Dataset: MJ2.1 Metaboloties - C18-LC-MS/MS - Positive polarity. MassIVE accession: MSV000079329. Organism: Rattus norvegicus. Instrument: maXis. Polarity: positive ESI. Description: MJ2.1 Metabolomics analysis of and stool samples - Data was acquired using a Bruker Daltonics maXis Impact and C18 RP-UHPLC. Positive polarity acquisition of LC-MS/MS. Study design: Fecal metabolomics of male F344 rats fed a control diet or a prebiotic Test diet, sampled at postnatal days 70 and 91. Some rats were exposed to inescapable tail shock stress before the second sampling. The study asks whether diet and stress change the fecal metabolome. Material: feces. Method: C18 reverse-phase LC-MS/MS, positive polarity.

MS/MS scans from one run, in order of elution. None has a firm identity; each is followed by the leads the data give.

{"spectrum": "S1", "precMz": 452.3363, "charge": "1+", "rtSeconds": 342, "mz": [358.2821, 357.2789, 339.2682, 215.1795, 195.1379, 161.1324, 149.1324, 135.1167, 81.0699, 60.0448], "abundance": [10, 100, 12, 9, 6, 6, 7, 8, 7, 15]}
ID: Tentatively CC(=O)OC1CCC2(C)C(CCC3C2CC(O)C2(C)C(C(C)CCC(=O)O)CCC32)C1 or a related isomer (C26H42O5, [M+NH4]+). Likely class: Steroids and steroid derivatives. Estimated probability 0.51.
Possible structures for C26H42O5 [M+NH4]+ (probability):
11% CC(=O)OC1CC2CC(O)CCC2(C)C2CCC3(C)C(C(C)CCC(=O)O)CCC3C12
10% CC(=O)OC1CCC2(C)C(CCC3C2CC(O)C2(C)C(C(C)CCC(=O)O)CCC32)C1
9% CC(=O)OC1CCC2(C)C(C1)CC(O)C1C2CCC2(C)C(C(C)CCC(=O)O)CCC12
5% CC(=O)OC1CC2C(CCC3CC(O)CCC32C)C2CCC(C(C)CCC(=O)O)C12C
65% none of these
Peak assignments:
81.0699 = C6H9+
135.1167 = C10H15+
149.1324 = C11H17+
161.1324 = C12H17+
195.1379 = C12H19O2+
215.1795 = C16H23+
339.2682 = C24H35O+ (loss of C2H11NO4)
357.2789 = C24H37O2+ (loss of C2H9NO3)

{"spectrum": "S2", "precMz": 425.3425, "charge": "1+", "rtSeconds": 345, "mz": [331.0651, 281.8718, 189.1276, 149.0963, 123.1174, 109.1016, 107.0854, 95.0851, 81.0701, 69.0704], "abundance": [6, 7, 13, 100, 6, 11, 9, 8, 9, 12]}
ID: Tentatively alpha-Tocotrienol, CC(C)=CCCC(C)=CCCC(C)=CCCC1(C)CCc2c(C)c(O)c(C)c(C)c2O1 (C29H44O2, [M+H]+). Likely class: Prenol lipids. Estimated probability 0.62.
Possible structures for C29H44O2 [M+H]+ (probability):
62% alpha-Tocotrienol, CC(C)=CCCC(C)=CCCC(C)=CCCC1(C)CCc2c(C)c(O)c(C)c(C)c2O1
38% none of these
Peak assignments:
69.0704 = C5H9+
81.0701 = C6H9+
95.0851 = C7H11+
107.0854 = C8H11+
109.1016 = C8H13+
123.1174 = C9H15+
149.0963 = C10H13O+
189.1276 = C13H17O+

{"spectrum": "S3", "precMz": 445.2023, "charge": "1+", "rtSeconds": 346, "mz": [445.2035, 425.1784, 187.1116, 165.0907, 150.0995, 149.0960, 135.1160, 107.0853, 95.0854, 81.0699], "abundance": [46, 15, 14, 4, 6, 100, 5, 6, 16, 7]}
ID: Fragments with one fitting formula: 107.0853 C8H11+, 95.0854 C7H11+, 81.0699 C6H9+. Tentative formulas, best first: C16H33N2O12+, score 0.31.

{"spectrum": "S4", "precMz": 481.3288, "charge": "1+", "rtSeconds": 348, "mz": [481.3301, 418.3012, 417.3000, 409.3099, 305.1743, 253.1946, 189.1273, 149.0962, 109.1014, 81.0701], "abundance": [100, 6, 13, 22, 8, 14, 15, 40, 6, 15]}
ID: Tentative composition C29H46NaO4+. Another ion of the same compound would help confirm this. Estimated probability 0.67.
Peak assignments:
81.0701 = C6H9+
109.1014 = C8H13+
149.0962 = C10H13O+
189.1273 = C13H17O+
253.1946 = C19H25+
305.1743 = C18H25O4+ (loss of C11H21Na)
481.3301 = precursor

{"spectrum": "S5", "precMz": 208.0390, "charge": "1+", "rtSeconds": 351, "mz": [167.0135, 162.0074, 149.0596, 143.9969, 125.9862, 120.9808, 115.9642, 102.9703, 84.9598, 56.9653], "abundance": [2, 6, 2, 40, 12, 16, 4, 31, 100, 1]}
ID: Reads as calcium adduct ion (CaC7H10N3O2+). Estimated probability 0.80.

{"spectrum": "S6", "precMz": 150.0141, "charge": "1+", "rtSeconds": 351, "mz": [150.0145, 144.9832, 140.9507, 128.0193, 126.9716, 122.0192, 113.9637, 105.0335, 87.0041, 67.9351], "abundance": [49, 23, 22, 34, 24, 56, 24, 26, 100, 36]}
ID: Precursor loses CO to 122.0192.

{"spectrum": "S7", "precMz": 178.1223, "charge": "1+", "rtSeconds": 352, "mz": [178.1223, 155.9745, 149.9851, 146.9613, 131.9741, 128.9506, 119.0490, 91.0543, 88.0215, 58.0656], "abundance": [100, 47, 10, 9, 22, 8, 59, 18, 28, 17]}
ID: Ion formula C11H16NO+; adduct and structure open.

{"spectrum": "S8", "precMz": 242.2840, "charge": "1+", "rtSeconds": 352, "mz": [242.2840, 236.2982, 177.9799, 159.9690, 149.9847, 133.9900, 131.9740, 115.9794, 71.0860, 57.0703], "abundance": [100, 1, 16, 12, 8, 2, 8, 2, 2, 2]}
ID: Ion formula C16H36N+; adduct and structure open.

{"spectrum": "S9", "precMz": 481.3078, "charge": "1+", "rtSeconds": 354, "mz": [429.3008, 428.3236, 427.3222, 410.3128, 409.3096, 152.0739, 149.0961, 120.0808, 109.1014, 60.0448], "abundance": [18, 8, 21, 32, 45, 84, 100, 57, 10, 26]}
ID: Fragments with one fitting formula: 120.0808 C8H10N+, 109.1014 C8H13+, 60.0448 C2H6NO+.

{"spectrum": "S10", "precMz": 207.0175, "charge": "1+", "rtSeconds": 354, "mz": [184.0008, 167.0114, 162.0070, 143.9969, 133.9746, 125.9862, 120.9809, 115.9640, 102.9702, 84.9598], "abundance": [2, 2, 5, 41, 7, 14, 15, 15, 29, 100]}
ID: Reads as inorganic or metal-containing ion. Estimated probability 0.80.

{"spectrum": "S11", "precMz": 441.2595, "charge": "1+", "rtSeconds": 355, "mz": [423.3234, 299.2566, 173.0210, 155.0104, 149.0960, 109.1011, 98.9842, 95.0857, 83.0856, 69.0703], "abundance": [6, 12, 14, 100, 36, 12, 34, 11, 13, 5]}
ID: Tentatively the lipid LPG O-14:1 (C20H41O8P, [M+H]+). Estimated probability 0.67.
Peak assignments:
69.0703 = C5H9+
83.0856 = C6H11+
95.0857 = C7H11+
98.9842 = H4O4P+
109.1011 = C8H13+
149.0960 = C10H13O+
155.0104 = C3H8O5P+
173.0210 = C3H10O6P+
299.2566 = C18H35O3+ (loss of C2H7O5P)

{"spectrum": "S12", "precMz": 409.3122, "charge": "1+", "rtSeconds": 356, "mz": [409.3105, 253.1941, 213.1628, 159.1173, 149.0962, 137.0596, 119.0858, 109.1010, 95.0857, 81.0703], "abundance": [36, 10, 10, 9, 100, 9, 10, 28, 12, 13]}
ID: Fragments with one fitting formula: 159.1173 C12H15+, 149.0962 C10H13O+, 119.0858 C9H11+, 109.1010 C8H13+, 95.0857 C7H11+, 81.0703 C6H9+.

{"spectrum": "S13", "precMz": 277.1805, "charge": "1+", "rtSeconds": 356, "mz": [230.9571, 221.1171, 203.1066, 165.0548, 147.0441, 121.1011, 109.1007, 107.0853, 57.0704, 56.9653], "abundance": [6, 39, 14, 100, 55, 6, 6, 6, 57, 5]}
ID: Tentatively 3,5-Di-tert-butyl-4-hydroxycinnamic acid, (E)-, CC(C)(C)c1cc(C=CC(=O)O)cc(C(C)(C)C)c1O (C17H24O3, [M+H]+). Likely class: Cinnamic acids and derivatives. Estimated probability 0.52.
Possible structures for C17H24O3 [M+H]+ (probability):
52% 3,5-Di-tert-butyl-4-hydroxycinnamic acid, (E)-, CC(C)(C)c1cc(C=CC(=O)O)cc(C(C)(C)C)c1O
4% 6,8-ditert-butyl-2-hydroxy-2,3-dihydrochromen-4-one, CC(C)(C)c1cc2c(c(C(C)(C)C)c1)OC(O)CC2=O
44% none of these
Peak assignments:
57.0704 = C4H9+
107.0853 = C8H11+ (loss of C9H14O3)
109.1007 = C8H13+ (loss of C9H12O3)
121.1011 = C9H13+ (loss of C8H12O3)
147.0441 = C9H7O2+ (loss of C8H18O)
165.0548 = C9H9O3+ (loss of C8H16)
203.1066 = C13H15O2+ (loss of C4H10O)
221.1171 = C13H17O3+ (loss of C4H8)

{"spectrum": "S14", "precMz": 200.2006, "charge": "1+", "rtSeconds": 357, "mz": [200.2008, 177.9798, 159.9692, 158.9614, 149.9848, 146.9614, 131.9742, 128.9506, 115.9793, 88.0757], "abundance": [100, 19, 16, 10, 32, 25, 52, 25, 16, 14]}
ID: Ion formula C12H26NO+; adduct and structure open. This scan alone may not settle the call. Much of the strong signal is not assigned to this ion.

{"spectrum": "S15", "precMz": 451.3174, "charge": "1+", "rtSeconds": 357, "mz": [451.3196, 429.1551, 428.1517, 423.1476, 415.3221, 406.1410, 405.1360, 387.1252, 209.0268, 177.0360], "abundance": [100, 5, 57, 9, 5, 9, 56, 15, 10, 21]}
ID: Ion formula C28H44NaO3+; adduct and structure open. Another ion of the same compound would help confirm this. Much of the strong signal is not assigned to this ion.

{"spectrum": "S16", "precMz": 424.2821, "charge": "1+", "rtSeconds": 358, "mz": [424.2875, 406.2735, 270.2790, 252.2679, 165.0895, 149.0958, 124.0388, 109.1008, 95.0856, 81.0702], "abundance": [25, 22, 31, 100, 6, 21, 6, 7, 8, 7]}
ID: Ion C20H43NO6P+, likely [M+H]+ of C20H42NO6P; structure open. Likely class: Glycerophospholipids. Estimated probability 0.86.
Peak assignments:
81.0702 = C6H9+
95.0856 = C7H11+
109.1008 = C8H13+
124.0388 = C6H6NO2+
149.0958 = C10H13O+
252.2679 = C17H34N+ (loss of C3H9O6P)
270.2790 = C17H36NO+ (loss of C3H7O5P)
406.2735 = C20H41NO5P+ (loss of H2O)

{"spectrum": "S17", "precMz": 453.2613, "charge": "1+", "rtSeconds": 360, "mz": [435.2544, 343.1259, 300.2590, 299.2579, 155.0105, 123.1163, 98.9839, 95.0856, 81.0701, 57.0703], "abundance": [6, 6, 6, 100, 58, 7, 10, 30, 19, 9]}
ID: Tentative composition C21H42O8P+. Likely class: Glycerophospholipids. Estimated probability 0.70.
Peak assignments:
57.0703 = C4H9+
81.0701 = C6H9+
95.0856 = C7H11+
98.9839 = H4O4P+
123.1163 = C9H15+
155.0105 = C3H8O5P+
299.2579 = C18H35O3+ (loss of C3H7O5P)

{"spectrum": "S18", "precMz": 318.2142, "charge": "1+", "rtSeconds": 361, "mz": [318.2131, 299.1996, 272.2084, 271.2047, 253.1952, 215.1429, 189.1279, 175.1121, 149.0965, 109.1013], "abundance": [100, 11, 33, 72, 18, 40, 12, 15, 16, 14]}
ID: Tentative composition C20H29O3+. What was isolated is the M+1 isotope of that ion. Estimated probability 0.86.

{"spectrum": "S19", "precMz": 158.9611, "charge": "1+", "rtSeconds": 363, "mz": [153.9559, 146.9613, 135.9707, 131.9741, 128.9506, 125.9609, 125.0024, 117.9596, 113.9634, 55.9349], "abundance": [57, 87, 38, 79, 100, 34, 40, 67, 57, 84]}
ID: Reads as inorganic or metal-containing ion. Estimated probability 0.80.

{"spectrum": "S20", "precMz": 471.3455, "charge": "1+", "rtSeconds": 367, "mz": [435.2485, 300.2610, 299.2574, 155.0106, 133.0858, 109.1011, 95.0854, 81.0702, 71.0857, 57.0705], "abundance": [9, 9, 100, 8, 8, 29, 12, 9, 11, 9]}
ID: Tentative composition C30H47O4+. This scan alone may not settle the call. Estimated probability 0.61.
Peak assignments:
57.0705 = C4H9+
71.0857 = C5H11+
81.0702 = C6H9+
95.0854 = C7H11+
109.1011 = C8H13+
299.2574 = C18H35O3+ (loss of C12H12O)

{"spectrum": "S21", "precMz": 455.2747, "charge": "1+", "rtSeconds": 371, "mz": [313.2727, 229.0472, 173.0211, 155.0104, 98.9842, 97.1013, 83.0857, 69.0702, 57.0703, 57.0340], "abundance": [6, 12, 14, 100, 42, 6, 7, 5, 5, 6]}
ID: Tentatively the lipid LPG O-15:1 (C21H43O8P, [M+H]+). Estimated probability 0.51.
Peak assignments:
57.0340 = C3H5O+
57.0703 = C4H9+
69.0702 = C5H9+
83.0857 = C6H11+
97.1013 = C7H13+
98.9842 = H4O4P+
155.0104 = C3H8O5P+
173.0211 = C3H10O6P+
229.0472 = C6H14O7P+
313.2727 = C19H37O3+ (loss of C2H7O5P)

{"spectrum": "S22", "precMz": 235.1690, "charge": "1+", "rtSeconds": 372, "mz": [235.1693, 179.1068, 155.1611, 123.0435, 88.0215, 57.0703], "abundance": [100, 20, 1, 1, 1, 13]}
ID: [M+H]+ of C15H22O2, probably 3,5-Ditert-butyl-4-hydroxybenzaldehyde, CC(C)(C)c1cc(C=O)cc(C(C)(C)C)c1O. Estimated probability 0.79.
Possible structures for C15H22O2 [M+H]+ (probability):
79% 3,5-Ditert-butyl-4-hydroxybenzaldehyde, CC(C)(C)c1cc(C=O)cc(C(C)(C)C)c1O
6% 3,5-Di-tert-butylsalicylaldehyde, CC(C)(C)c1cc(C=O)c(O)c(C(C)(C)C)c1
15% none of these
Peak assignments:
57.0703 = C4H9+ from *C(C)(C)C
123.0435 = C7H7O2+ (loss of C8H16)
179.1068 = C11H15O2+ from *c1cc(C=O)cc(C(C)(C)C)c1O
235.1693 = precursor

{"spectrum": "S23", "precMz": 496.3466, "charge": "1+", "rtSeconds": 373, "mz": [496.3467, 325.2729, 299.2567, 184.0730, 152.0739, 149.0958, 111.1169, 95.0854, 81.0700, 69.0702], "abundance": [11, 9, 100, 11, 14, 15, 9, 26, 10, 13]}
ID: Fragments with one fitting formula: 111.1169 C8H15+, 95.0854 C7H11+, 81.0700 C6H9+, 69.0702 C5H9+. Tentative formulas, best first: C28H50NO4S+, score 0.43.

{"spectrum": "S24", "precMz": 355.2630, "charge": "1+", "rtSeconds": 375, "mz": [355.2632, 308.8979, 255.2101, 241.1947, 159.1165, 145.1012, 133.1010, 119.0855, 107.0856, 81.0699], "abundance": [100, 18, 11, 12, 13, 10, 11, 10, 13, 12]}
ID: Ion formula C24H35O2+; adduct and structure open. Possibly formed in the source. Estimated probability 1.00.
Peak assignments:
81.0699 = C6H9+
107.0856 = C8H11+
119.0855 = C9H11+
133.1010 = C10H13+
145.1012 = C11H13+
159.1165 = C12H15+ (loss of C12H20O2)
241.1947 = C18H25+ (loss of C6H10O2)
255.2101 = C19H27+ (loss of C5H8O2)
355.2632 = precursor

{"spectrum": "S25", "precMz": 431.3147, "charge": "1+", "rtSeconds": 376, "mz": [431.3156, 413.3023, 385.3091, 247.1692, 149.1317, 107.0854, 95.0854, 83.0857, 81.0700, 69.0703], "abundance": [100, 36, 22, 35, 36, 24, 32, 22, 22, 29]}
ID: Tentative composition C27H43O4+. Estimated probability 0.83.
Peak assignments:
69.0703 = C5H9+
81.0700 = C6H9+
83.0857 = C6H11+
95.0854 = C7H11+
107.0854 = C8H11+
149.1317 = C11H17+
247.1692 = C16H23O2+ (loss of C11H20O2)
385.3091 = C26H41O2+ (loss of CH2O2)
431.3156 = precursor

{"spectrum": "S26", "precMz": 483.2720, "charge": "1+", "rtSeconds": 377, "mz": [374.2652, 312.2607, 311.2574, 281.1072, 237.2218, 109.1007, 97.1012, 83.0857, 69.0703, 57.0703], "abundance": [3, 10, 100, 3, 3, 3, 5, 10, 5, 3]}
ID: Tentatively the lipid LPG 16:1 (C22H43O9P, [M+H]+). Estimated probability 0.51.
Peak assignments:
69.0703 = C5H9+
83.0857 = C6H11+
97.1012 = C7H13+
311.2574 = C19H35O3+ (loss of C3H9O6P)

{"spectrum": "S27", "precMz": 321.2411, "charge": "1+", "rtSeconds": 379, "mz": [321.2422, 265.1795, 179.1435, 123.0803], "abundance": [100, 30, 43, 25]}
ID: Ion C20H33O3+, likely [M+H]+ of C20H32O3; structure open. This scan alone may not settle the call. Estimated probability 0.75.
Peak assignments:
123.0803 = C8H11O+ (loss of C12H22O2)
179.1435 = C12H19O+ (loss of C8H14O2)
265.1795 = C16H25O3+ (loss of C4H8)
321.2422 = precursor

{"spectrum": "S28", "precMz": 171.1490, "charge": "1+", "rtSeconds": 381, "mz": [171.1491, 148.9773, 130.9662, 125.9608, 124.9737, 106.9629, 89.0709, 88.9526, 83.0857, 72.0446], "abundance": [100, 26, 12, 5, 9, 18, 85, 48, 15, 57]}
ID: Ion C9H19N2O+, likely [M+H]+ of C9H18N2O; structure open. Estimated probability 0.86.
Possible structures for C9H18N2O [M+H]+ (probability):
31% 3-Cyclohexyl-1,1-dimethylurea, CN(C)C(=O)NC1CCCCC1
4% 1-Cyclohexyl-3-ethylurea, CCNC(=O)NC1CCCCC1
65% none of these
Peak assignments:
72.0446 = C3H6NO+ (loss of C6H13N)
83.0857 = C6H11+ (loss of C3H8N2O)
89.0709 = C3H9N2O+ (loss of C6H10)
171.1491 = precursor

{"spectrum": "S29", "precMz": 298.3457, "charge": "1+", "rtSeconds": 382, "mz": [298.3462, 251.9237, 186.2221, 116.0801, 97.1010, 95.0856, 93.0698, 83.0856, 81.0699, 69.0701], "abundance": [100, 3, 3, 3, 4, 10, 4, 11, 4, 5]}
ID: Tentative composition C20H44N+.

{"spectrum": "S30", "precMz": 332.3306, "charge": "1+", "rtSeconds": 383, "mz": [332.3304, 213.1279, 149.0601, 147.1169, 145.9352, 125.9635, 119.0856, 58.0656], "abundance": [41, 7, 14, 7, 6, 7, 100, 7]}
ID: [M]+ of C23H42N; probably dodecyl-[(4-ethylphenyl)methyl]-dimethylazanium, CCCCCCCCCCCC[N+](C)(C)Cc1ccc(CC)cc1 or a near isomer. Estimated probability 0.72.
Possible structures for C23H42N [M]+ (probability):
72% dodecyl-[(4-ethylphenyl)methyl]-dimethylazanium, CCCCCCCCCCCC[N+](C)(C)Cc1ccc(CC)cc1
28% none of these
Peak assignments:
58.0656 = C3H8N+
119.0856 = C9H11+
147.1169 = C11H15+ (loss of C12H27N)
332.3304 = precursor

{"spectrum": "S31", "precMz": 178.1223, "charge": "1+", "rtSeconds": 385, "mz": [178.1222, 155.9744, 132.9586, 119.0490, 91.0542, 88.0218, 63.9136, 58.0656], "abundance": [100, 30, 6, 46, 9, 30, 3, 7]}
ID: Ion formula C11H16NO+; adduct and structure open.

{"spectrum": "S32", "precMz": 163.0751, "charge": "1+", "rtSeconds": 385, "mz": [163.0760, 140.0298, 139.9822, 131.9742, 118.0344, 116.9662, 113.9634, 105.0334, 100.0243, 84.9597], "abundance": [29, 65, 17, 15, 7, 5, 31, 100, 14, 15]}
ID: Ion formula C10H11O2+; adduct and structure open.

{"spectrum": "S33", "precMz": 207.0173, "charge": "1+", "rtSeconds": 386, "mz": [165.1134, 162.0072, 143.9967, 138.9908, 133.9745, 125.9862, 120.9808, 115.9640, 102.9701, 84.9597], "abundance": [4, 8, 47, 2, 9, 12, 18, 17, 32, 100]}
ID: Reads as inorganic or metal-containing ion. Estimated probability 0.80.

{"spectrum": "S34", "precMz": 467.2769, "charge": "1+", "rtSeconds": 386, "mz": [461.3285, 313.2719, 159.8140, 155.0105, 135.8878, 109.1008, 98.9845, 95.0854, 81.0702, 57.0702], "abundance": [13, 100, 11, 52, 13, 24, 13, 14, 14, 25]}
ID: Tentative composition C22H44O8P+. Estimated probability 0.68.
Peak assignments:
57.0702 = C4H9+
81.0702 = C6H9+
95.0854 = C7H11+
98.9845 = H4O4P+
109.1008 = C8H13+
155.0105 = C3H8O5P+
